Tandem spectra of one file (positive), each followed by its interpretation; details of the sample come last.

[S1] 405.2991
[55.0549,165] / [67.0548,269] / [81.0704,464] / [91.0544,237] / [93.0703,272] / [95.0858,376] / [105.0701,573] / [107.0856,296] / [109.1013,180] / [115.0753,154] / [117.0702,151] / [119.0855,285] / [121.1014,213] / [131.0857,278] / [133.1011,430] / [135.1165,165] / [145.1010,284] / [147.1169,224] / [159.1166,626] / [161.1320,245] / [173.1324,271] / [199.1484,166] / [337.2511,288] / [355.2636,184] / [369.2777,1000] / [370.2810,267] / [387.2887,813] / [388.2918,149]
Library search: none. Formula: undetermined. Losses from the precursor: H2O to 387.2887, 2 H2O to 369.2777. Fragments with one fitting formula: 173.1324 C13H17+, 161.1320 C12H17+, 159.1166 C12H15+, 147.1169 C11H15+, 145.1010 C11H13+, 135.1165 C10H15+, 133.1011 C10H13+, 131.0857 C10H11+, 121.1014 C9H13+, 119.0855 C9H11+, 117.0702 C9H9+, 109.1013 C8H13+, 107.0856 C8H11+, 105.0701 C8H9+, 95.0858 C7H11+, 93.0703 C7H9+, 91.0544 C7H7+, 81.0704 C6H9+, 67.0548 C5H7+, 55.0549 C4H7+. Often a marker: 91.0544 (benzyl or tropylium); isomers are possible. Observed at 2.8 min.

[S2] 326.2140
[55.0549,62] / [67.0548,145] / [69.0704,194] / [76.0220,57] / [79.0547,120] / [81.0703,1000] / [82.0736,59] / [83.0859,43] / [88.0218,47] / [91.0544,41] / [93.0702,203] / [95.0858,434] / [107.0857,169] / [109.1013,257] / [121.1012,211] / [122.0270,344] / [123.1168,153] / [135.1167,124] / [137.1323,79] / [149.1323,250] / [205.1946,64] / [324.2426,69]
Tentatively S-farnesylcysteine, CC(C)=CCCC(C)=CCCC(C)=CCSCC(N)C(=O)O (C18H31NO2S, [M+H]+). Likely class: Prenol lipids. Confidence 0.70. Observed at 2.7 min.
Ranked candidates for C18H31NO2S [M+H]+: S-farnesylcysteine, CC(C)=CCCC(C)=CCCC(C)=CCSCC(N)C(=O)O 70%; CC(C)=CCCC(C)=CCCC(C)=CCNC(CS)C(=O)O 8%; none of these 22%
Fragment ions: 205.1946 C15H25+; 149.1323 C11H17+; 137.1323 C10H17+; 135.1167 C10H15+; 123.1168 C9H15+; 122.0270 C3H8NO2S+; 121.1012 C9H13+; 109.1013 C8H13+; 107.0857 C8H11+; 95.0858 C7H11+; 93.0702 C7H9+; 91.0544 C7H7+; 88.0218 C3H6NS+; 83.0859 C6H11+; 81.0703 C6H9+; 79.0547 C6H7+; 76.0220 C2H6NS+; 69.0704 C5H9+; 67.0548 C5H7+; 55.0549 C4H7+

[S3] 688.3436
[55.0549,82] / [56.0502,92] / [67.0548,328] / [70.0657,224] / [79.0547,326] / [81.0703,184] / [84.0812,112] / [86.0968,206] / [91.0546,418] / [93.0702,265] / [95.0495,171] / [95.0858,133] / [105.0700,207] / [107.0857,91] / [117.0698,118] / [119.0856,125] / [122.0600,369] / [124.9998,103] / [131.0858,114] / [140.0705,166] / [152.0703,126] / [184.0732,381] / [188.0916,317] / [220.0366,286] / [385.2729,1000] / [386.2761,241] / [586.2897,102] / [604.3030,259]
[M+H]+ of C33H54NO12P; a weak lead is CCC=CCC=CCC=CCC=CCC=CCC=CCCC(=O)OC(CO)COP(=O)(O)OCCNCC1(O)OCC(O)C(O)C1O or something close to it. Confidence 0.51. Observed at 2.9 min.
Ranked candidates for C33H54NO12P [M+H]+: CCC=CCC=CCC=CCC=CCC=CCC=CCCC(=O)OCC(O)COP(=O)(O)OCCNCC1(O)OCC(O)C(O)C1O 30%; CCC=CCC=CCC=CCC=CCC=CCC=CCCC(=O)OC(CO)COP(=O)(O)OCCNCC1(O)OCC(O)C(O)C1O 29%; none of these 41%
Fragment ions: 604.3030 C32H47NO8P+; 220.0366 C7H11NO5P+; 188.0916 C8H14NO4+; 184.0732 C5H15NO4P+; 152.0703 C8H10NO2+; 140.0705 C7H10NO2+; 131.0858 C10H11+; 124.9998 C2H6O4P+; 122.0600 C7H8NO+; 119.0856 C9H11+; 117.0698 C9H9+; 107.0857 C8H11+; 105.0700 C8H9+; 95.0858 C7H11+; 95.0495 C6H7O+; 93.0702 C7H9+; 91.0546 C7H7+; 86.0968 C5H12N+; 84.0812 C5H10N+; 81.0703 C6H9+; 79.0547 C6H7+; 70.0657 C4H8N+; 67.0548 C5H7+; 56.0502 C3H6N+; 55.0549 C4H7+

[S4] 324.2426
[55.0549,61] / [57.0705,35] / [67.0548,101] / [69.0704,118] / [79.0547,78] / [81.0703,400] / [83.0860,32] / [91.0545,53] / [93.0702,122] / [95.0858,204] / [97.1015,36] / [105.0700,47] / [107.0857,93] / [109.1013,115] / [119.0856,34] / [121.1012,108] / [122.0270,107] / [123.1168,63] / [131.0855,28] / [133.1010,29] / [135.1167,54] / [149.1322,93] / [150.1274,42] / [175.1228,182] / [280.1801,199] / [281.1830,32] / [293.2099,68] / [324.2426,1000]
Tentatively 4-[4-(diethylamino)benzenecarboximidoyl]-N,N-diethylaniline, CCN(CC)c1ccc(C(=N)c2ccc(N(CC)CC)cc2)cc1 (C21H29N3, [M+H]+). Confidence 0.65. Observed at 2.7 min.
Ranked candidates for C21H29N3 [M+H]+: 4-[4-(diethylamino)benzenecarboximidoyl]-N,N-diethylaniline, CCN(CC)c1ccc(C(=N)c2ccc(N(CC)CC)cc2)cc1 65%; none of these 35%
Fragment ions: 324.2426 C21H30N3+ precursor; 280.1801 C18H22N3+; 175.1228 C11H15N2+; 150.1274 C10H16N+; 149.1322 C11H17+; 135.1167 C10H15+; 133.1010 C10H13+; 131.0855 C10H11+; 123.1168 C9H15+; 121.1012 C9H13+; 119.0856 C9H11+; 109.1013 C8H13+; 107.0857 C8H11+; 105.0700 C8H9+; 97.1015 C7H13+; 95.0858 C7H11+; 93.0702 C7H9+; 91.0545 C7H7+; 83.0860 C6H11+; 81.0703 C6H9+; 79.0547 C6H7+; 69.0704 C5H9+; 67.0548 C5H7+; 57.0705 C4H9+; 55.0549 C4H7+

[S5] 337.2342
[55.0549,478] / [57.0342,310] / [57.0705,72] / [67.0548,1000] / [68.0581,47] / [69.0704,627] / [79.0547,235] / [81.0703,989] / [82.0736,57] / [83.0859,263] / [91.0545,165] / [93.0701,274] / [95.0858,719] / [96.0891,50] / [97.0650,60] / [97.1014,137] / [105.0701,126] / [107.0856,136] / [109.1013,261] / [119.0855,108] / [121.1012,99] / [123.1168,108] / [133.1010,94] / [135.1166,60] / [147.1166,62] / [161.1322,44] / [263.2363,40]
Best ion formula, uncertain: C18H34NaO4+. Confidence 0.53. Observed at 2.9 min.
Fragment ions: 161.1322 C12H17+; 147.1166 C11H15+; 135.1166 C10H15+; 133.1010 C10H13+; 123.1168 C9H15+; 121.1012 C9H13+; 119.0855 C9H11+; 109.1013 C8H13+; 107.0856 C8H11+; 105.0701 C8H9+; 97.1014 C7H13+; 97.0650 C6H9O+; 95.0858 C7H11+; 93.0701 C7H9+; 91.0545 C7H7+; 83.0859 C6H11+; 81.0703 C6H9+; 79.0547 C6H7+; 69.0704 C5H9+; 67.0548 C5H7+; 57.0705 C4H9+; 57.0342 C3H5O+; 55.0549 C4H7+

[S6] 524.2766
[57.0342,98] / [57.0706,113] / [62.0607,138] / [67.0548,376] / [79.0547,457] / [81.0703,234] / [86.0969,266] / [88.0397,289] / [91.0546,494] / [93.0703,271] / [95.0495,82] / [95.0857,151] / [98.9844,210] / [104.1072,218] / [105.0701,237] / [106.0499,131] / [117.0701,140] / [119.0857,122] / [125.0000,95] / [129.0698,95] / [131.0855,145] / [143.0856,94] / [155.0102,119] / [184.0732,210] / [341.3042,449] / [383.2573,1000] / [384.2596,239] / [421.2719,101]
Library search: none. Candidate ion formulas, none certain: C27H43NO7P+ (score 0.74, explains 100%). The first would be C27H42NO7P as [M+H]+. If C27H43NO7P+: fragments: 184.0732 C5H15NO4P+, 155.0102 C3H8O5P+, 143.0856 C11H11+, 131.0855 C10H11+, 129.0698 C10H9+, 125.0000 C2H6O4P+, 119.0857 C9H11+, 117.0701 C9H9+, 106.0499 C3H8NO3+, 105.0701 C8H9+, 104.1072 C5H14NO+, 98.9844 H4O4P+, 95.0857 C7H11+, 95.0495 C6H7O+, 93.0703 C7H9+, 91.0546 C7H7+, 88.0397 C3H6NO2+, 86.0969 C5H12N+, 81.0703 C6H9+, 79.0547 C6H7+, 67.0548 C5H7+, 62.0607 C2H8NO+, 57.0706 C4H9+, 57.0342 C3H5O+. Losses from the precursor: C2H8NO4P to 383.2573. Observed at 2.8 min.

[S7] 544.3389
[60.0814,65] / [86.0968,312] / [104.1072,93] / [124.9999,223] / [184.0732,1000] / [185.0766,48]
Best ion formula, uncertain: C26H52NNaO7P+. Likely class: Glycerophospholipids. Another ion of the same compound would help confirm this. Confidence 0.87. Observed at 2.9 min.
Fragment ions: 104.1072 C5H14NO+; 86.0968 C5H12N+; 60.0814 C3H10N+

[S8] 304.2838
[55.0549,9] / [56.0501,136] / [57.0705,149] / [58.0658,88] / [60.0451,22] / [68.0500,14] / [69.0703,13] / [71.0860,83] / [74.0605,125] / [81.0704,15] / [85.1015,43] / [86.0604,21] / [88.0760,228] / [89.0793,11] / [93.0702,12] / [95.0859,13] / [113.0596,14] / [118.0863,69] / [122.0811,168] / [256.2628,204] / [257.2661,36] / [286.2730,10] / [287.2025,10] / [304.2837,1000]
[M+H]+ of C17H37NO3; a weak lead is N,N-bis(2-hydroxyethyl)tridecan-1-amine oxide, CCCCCCCCCCCCC[N+]([O-])(CCO)CCO or something close to it. Likely class: Organonitrogen compounds. Confidence 0.55. Observed at 2.7 min.
Ranked candidates for C17H37NO3 [M+H]+: N,N-bis(2-hydroxyethyl)tridecan-1-amine oxide, CCCCCCCCCCCCC[N+]([O-])(CCO)CCO 55%; none of these 45%
Fragment ions: 304.2837 C17H38NO3+ precursor; 286.2730 C17H36NO2+; 256.2628 C16H34NO+; 122.0811 C4H12NO3+; 118.0863 C5H12NO2+; 113.0596 C6H9O2+; 95.0859 C7H11+; 93.0702 C7H9+; 88.0760 C4H10NO+; 86.0604 C4H8NO+; 85.1015 C6H13+; 81.0704 C6H9+; 74.0605 C3H8NO+; 71.0860 C5H11+; 69.0703 C5H9+; 68.0500 C4H6N+; 60.0451 C2H6NO+; 58.0658 C3H8N+; 57.0705 C4H9+; 56.0501 C3H6N+; 55.0549 C4H7+

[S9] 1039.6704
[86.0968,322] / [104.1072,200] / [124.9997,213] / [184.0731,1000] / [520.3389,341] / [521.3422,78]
Best ion formula, uncertain: C52H101N2O14P2+. Confidence 0.80. Observed at 2.9 min.
Fragment ions: 184.0731 C5H15NO4P+; 124.9997 C2H6O4P+; 104.1072 C5H14NO+; 86.0968 C5H12N+

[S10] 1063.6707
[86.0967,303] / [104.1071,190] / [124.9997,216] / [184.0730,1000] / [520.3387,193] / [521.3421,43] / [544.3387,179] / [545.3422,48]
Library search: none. Formula: undetermined. Fragments with one fitting formula: 104.1071 C5H14NO+, 86.0967 C5H12N+. Often a marker: 104.1071 (choline); isomers are possible. Observed at 2.9 min.

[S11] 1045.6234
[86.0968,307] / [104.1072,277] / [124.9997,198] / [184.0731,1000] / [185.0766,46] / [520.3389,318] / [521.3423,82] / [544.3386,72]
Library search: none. Formula: undetermined. Fragments with one fitting formula: 104.1072 C5H14NO+, 86.0968 C5H12N+. Often a marker: 104.1072 (choline); isomers are possible. Observed at 2.9 min.

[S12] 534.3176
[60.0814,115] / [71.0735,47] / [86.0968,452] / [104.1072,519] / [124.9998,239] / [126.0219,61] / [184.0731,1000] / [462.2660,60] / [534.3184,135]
Probably PC 18:2, C26H48NO8P, as [M+H]+. Confidence 0.85. Observed at 2.7 min.
Fragment ions: 534.3184 C26H49NO8P+ precursor; 184.0731 C5H15NO4P+; 124.9998 C2H6O4P+; 104.1072 C5H14NO+; 86.0968 C5H12N+; 60.0814 C3H10N+

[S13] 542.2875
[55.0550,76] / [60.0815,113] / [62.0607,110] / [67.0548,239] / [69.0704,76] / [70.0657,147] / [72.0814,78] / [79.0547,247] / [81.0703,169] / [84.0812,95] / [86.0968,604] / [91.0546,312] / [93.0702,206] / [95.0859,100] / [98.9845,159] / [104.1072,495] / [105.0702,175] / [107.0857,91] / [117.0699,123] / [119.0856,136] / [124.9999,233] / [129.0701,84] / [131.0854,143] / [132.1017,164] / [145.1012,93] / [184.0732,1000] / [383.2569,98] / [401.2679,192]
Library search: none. Candidate ion formulas, none certain: C27H45NO8P+ (score 0.41, explains 100%). Losses from the precursor: C2H8NO4P to 401.2679. Fragments with one fitting formula: 145.1012 C11H13+, 131.0854 C10H11+, 129.0701 C10H9+, 119.0856 C9H11+, 117.0699 C9H9+, 107.0857 C8H11+, 105.0702 C8H9+, 104.1072 C5H14NO+, 95.0859 C7H11+, 93.0702 C7H9+, 91.0546 C7H7+, 86.0968 C5H12N+, 84.0812 C5H10N+, 81.0703 C6H9+, 79.0547 C6H7+, 72.0814 C4H10N+, 70.0657 C4H8N+, 69.0704 C5H9+, 67.0548 C5H7+, 62.0607 C2H8NO+, 60.0815 C3H10N+, 55.0550 C4H7+. Often a marker: 104.1072 (choline), 91.0546 (benzyl or tropylium); isomers are possible. Observed at 2.8 min.

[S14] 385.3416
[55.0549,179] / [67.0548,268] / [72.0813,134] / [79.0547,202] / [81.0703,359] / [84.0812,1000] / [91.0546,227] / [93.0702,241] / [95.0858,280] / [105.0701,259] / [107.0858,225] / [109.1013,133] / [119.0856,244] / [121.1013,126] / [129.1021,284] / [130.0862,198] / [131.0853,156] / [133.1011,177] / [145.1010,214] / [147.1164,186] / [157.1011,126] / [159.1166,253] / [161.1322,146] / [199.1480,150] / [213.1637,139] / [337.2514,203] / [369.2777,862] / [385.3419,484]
Likely formula C22H44N2O3 ([M+H]+, ion C22H45N2O3+). Likely class: Carboxylic acids and derivatives. Confidence 0.93. Observed at 2.8 min.
Ranked candidates for C22H44N2O3 [M+H]+: 2-amino-6-(hexadecanoylamino)hexanoic acid, CCCCCCCCCCCCCCCC(=O)NCCCCC(N)C(=O)O 14%; none of these 86%
Fragment ions: 385.3419 C22H45N2O3+ precursor; 199.1480 C15H19+; 161.1322 C12H17+; 159.1166 C12H15+; 157.1011 C12H13+; 147.1164 C11H15+; 145.1010 C11H13+; 133.1011 C10H13+; 131.0853 C10H11+; 130.0862 C6H12NO2+; 129.1021 C6H13N2O+; 121.1013 C9H13+; 119.0856 C9H11+; 109.1013 C8H13+; 107.0858 C8H11+; 105.0701 C8H9+; 95.0858 C7H11+; 93.0702 C7H9+; 91.0546 C7H7+; 84.0812 C5H10N+; 81.0703 C6H9+; 79.0547 C6H7+; 72.0813 C4H10N+; 67.0548 C5H7+; 55.0549 C4H7+

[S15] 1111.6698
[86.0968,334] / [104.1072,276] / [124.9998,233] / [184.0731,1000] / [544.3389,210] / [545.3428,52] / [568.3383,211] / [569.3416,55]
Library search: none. Formula: undetermined. Fragments with one fitting formula: 104.1072 C5H14NO+, 86.0968 C5H12N+. Often a marker: 104.1072 (choline); isomers are possible. Observed at 2.9 min.

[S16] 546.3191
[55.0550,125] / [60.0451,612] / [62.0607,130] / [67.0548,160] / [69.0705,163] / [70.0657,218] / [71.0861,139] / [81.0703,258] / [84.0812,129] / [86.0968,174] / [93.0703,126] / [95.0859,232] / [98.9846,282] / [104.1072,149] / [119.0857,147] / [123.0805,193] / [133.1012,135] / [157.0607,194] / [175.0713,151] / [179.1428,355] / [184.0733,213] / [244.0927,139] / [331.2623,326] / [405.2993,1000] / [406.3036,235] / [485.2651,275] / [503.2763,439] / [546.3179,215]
Best ion formula, uncertain: C27H49NO8P+. This scan alone may not settle the call. Confidence 0.87. Observed at 2.8 min.
Fragment ions: 546.3179 C27H49NO8P+ precursor; 503.2763 C25H44O8P+; 485.2651 C25H42O7P+; 405.2993 C25H41O4+; 331.2623 C22H35O2+; 184.0733 C5H15NO4P+; 179.1428 C12H19O+; 133.1012 C10H13+; 123.0805 C8H11O+; 119.0857 C9H11+; 104.1072 C5H14NO+; 98.9846 H4O4P+; 95.0859 C7H11+; 93.0703 C7H9+; 86.0968 C5H12N+; 84.0812 C5H10N+; 81.0703 C6H9+; 71.0861 C5H11+; 70.0657 C4H8N+; 69.0705 C5H9+; 67.0548 C5H7+; 62.0607 C2H8NO+; 60.0451 C2H6NO+; 55.0550 C4H7+

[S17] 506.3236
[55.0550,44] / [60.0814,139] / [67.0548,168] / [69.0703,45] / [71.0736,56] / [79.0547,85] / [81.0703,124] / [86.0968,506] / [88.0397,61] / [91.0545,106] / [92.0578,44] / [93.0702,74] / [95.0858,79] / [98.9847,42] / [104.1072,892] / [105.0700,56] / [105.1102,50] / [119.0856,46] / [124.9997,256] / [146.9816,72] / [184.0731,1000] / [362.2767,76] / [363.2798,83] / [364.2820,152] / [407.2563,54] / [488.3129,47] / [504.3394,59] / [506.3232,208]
Likely formula C25H48NO7P ([M+H]+, ion C25H49NO7P+). Likely class: Glycerophospholipids. Confidence 0.92. Observed at 2.9 min.
Fragment ions: 506.3232 C25H49NO7P+ precursor; 488.3129 C25H47NO6P+; 407.2563 C20H40O6P+; 184.0731 C5H15NO4P+; 124.9997 C2H6O4P+; 119.0856 C9H11+; 105.0700 C8H9+; 104.1072 C5H14NO+; 98.9847 H4O4P+; 95.0858 C7H11+; 93.0702 C7H9+; 91.0545 C7H7+; 88.0397 C3H6NO2+; 86.0968 C5H12N+; 81.0703 C6H9+; 79.0547 C6H7+; 69.0703 C5H9+; 67.0548 C5H7+; 60.0814 C3H10N+; 55.0550 C4H7+

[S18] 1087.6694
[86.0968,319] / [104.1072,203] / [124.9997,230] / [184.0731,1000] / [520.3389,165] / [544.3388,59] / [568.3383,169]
Best ion formula, uncertain: C56H101N2O14P2+. Confidence 0.59. Observed at 2.9 min.
Fragment ions: 184.0731 C5H15NO4P+; 124.9997 C2H6O4P+; 104.1072 C5H14NO+; 86.0968 C5H12N+

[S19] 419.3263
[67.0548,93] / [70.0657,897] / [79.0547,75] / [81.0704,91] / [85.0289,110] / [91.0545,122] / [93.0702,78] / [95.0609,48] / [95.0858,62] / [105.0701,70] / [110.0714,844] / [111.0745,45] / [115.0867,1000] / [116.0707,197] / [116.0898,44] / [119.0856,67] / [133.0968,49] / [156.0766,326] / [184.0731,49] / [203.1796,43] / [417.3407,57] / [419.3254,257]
Likely formula C25H42N2O3 ([M+H]+, ion C25H43N2O3+). Confidence 0.78. Observed at 2.8 min.
Fragment ions: 419.3254 C25H43N2O3+ precursor; 203.1796 C15H23+; 133.0968 C5H13N2O2+; 119.0856 C9H11+; 116.0707 C5H10NO2+; 115.0867 C5H11N2O+; 105.0701 C8H9+; 95.0858 C7H11+; 95.0609 C5H7N2+; 93.0702 C7H9+; 91.0545 C7H7+; 85.0289 C4H5O2+; 81.0704 C6H9+; 79.0547 C6H7+; 70.0657 C4H8N+; 67.0548 C5H7+

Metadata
Source: Mus musculus
Acquired on: Q Exactive Plus
Run details: time: 17 days after infection; strain: C3H/HeJ; method: C8 column, positive mode, Q Exactive Plus; material: liver; health: acute Chagas disease; treatment: infected, vehicle (water)
Project: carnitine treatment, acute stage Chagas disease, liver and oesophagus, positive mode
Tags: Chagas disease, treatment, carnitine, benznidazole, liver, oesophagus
